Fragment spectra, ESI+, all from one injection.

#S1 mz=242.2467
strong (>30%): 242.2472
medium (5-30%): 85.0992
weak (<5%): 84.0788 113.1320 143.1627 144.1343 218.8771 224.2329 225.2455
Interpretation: Ion formula C15H32NO+; adduct and structure open. This scan alone may not settle the call. Observed at 456 s.

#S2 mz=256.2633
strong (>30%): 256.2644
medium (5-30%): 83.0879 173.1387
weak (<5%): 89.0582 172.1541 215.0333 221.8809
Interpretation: Best ion formula, uncertain: C16H34NO+. This scan alone may not settle the call. Observed at 468 s.

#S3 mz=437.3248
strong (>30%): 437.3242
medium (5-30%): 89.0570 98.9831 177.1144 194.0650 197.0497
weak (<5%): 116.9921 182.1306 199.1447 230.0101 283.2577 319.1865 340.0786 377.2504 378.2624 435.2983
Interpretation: Best ion formula, uncertain: C24H46NaO5+. Another ion of the same compound would help confirm this. Observed at 461 s.

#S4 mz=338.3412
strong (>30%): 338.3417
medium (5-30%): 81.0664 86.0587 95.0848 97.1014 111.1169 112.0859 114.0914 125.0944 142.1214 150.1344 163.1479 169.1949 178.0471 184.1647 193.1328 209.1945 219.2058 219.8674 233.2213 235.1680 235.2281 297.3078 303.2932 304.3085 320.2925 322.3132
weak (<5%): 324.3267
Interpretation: Best ion formula, uncertain: C22H44NO+. Observed at 460 s.

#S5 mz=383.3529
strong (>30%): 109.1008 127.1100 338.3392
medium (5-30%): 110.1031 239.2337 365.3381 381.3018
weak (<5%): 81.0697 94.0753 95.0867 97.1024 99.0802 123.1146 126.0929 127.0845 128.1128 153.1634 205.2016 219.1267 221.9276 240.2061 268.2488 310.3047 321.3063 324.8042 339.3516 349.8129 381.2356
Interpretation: Ion formula C24H47O3+; adduct and structure open. This scan alone may not settle the call. Observed at 468 s.

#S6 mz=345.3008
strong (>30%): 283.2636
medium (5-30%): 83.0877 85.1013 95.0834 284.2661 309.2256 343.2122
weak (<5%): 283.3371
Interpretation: [M+H]+ of C20H40O4; a weak lead is 2-(2-hydroxyethoxy)ethyl hexadecanoate, CCCCCCCCCCCCCCCC(=O)OCCOCCO or something close to it. This scan alone may not settle the call. Observed at 458 s.
Chance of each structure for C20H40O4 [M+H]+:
  2-(2-hydroxyethoxy)ethyl hexadecanoate, CCCCCCCCCCCCCCCC(=O)OCCOCCO, p=0.61
  other, p=0.39
Peak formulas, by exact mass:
  m/z 283.2636 C18H35O2+ (loss of C2H6O2)
  m/z 85.1013 C6H13+

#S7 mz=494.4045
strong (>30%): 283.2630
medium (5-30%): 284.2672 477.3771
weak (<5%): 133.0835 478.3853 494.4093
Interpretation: Ion formula C26H56NO7+; adduct and structure open. Much of the strong signal is not assigned to this ion. Observed at 454 s.

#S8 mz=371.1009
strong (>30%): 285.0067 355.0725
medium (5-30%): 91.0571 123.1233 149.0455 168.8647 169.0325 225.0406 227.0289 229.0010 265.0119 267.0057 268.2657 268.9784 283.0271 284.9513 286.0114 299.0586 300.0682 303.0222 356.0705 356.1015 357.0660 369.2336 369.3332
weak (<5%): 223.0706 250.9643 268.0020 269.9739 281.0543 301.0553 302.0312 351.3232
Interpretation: Likely siloxane background ion. Observed at 456 s.

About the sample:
Species: Homo sapiens
Mass spectrometer: maXis impact HD
Sample: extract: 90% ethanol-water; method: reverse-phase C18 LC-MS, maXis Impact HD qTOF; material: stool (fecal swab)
Dataset: American Gut Phase 1 - Metabolomics
Keywords: human, stool, fecal, metabolome
